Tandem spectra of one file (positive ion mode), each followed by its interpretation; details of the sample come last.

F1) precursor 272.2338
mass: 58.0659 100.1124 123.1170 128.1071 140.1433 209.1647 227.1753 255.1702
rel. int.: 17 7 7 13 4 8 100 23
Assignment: Ion formula probably C14H30N3O2+. Estimated probability 0.74. tR 401 s.
Annotated peaks: m/z 58.0659 C3H8N+; m/z 100.1124 C6H14N+; m/z 123.1170 C9H15+; m/z 128.1071 C7H14NO+; m/z 209.1647 C12H21N2O+ loss of C2H9NO; m/z 227.1753 C12H23N2O2+ loss of C2H7N

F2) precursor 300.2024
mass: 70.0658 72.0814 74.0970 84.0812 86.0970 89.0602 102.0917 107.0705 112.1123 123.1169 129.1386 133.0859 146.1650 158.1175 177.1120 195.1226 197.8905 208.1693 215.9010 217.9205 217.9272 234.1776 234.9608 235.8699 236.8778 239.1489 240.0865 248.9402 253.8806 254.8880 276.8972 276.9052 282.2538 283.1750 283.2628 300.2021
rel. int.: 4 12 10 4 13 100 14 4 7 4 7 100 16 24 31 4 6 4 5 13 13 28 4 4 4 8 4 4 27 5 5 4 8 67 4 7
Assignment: Ion formula probably C12H30NO7+. Estimated probability 0.89. tR 402 s.
Annotated peaks: m/z 89.0602 C4H9O2+; m/z 123.1169 C9H15+; m/z 133.0859 C6H13O3+; m/z 158.1175 C8H16NO2+; m/z 195.1226 C8H19O5+; m/z 239.1489 C10H23O6+ loss of C2H7NO; m/z 283.1750 C12H27O7+ loss of NH3; m/z 300.2021 C12H30NO7+ precursor

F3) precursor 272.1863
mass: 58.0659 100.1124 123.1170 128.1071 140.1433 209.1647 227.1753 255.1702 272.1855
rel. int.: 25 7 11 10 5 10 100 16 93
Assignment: Ion formula probably C14H26NO4+. This spectrum alone may not be enough to confirm it. tR 402 s.

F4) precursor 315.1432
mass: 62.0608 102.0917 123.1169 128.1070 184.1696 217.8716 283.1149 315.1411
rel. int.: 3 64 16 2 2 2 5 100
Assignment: Low-mass fragments fit 123.1169 C9H15+, 102.0917 C5H12NO+, 62.0608 C2H8NO+. tR 403 s.

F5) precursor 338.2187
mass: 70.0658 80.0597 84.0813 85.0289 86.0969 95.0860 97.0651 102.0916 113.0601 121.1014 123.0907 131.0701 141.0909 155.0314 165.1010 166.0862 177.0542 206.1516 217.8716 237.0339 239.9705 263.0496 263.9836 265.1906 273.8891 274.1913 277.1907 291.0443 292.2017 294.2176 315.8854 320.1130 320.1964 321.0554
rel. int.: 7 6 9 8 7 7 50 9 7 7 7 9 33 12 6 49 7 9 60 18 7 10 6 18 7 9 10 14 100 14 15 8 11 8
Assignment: Low-mass fragments fit 121.1014 C9H13+, 113.0601 C6H9O2+, 102.0916 C5H12NO+, 97.0651 C6H9O+, 95.0860 C7H11+, 86.0969 C5H12N+, 85.0289 C4H5O2+, 84.0813 C5H10N+, 70.0658 C4H8N+. tR 406 s.

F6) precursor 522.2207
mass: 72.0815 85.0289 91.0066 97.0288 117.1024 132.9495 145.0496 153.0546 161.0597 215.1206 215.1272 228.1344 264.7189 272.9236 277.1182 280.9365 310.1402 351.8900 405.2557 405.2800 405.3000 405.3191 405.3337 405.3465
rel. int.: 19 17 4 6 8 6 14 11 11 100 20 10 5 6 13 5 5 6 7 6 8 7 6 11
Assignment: Low-mass fragments fit 117.1024 C5H13N2O+, 97.0288 C5H5O2+, 85.0289 C4H5O2+, 72.0815 C4H10N+. tR 407 s.

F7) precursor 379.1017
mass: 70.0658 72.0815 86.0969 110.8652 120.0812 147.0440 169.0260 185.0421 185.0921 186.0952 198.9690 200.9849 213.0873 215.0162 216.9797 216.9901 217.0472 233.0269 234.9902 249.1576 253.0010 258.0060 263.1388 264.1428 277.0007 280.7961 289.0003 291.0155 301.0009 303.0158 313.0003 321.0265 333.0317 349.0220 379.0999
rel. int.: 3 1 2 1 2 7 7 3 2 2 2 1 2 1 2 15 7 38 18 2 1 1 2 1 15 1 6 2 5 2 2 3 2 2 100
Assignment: C16H20NaO9+; most likely C16H20O9 as [M+Na]+. No structure assigned. Another ion of the same compound would help confirm this. Estimated probability 0.83. tR 411 s.
Annotated peaks: m/z 147.0440 C9H7O2+; m/z 169.0260 C9H6NaO2+; m/z 185.0421 C6H10NaO5+; m/z 217.0472 C10H10NaO4+; m/z 233.0269 C6H10NaO8+; m/z 379.0999 C16H20NaO9+ precursor

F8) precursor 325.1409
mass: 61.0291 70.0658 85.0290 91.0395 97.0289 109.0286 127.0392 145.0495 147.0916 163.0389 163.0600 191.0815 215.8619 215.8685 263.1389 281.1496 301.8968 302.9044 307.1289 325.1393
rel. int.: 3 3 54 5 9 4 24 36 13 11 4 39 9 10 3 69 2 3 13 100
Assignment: Low-mass fragments fit 147.0916 C9H11N2+, 127.0392 C6H7O3+, 109.0286 C6H5O2+, 97.0289 C5H5O2+, 91.0395 C3H7O3+, 85.0290 C4H5O2+. Tentative formulas, best first: C15H21N2O6+ (87% of fragment height). tR 411 s.

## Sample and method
Organism: Euploea core
Mass spectrometer: Q Exactive
Study design: Untargeted metabolomics of a gut segment (midgut, MG1) from the butterfly Euploea core.
Study: Euploeacore ECMG1gutsegment untargeted mzxml
Tags: euploea core
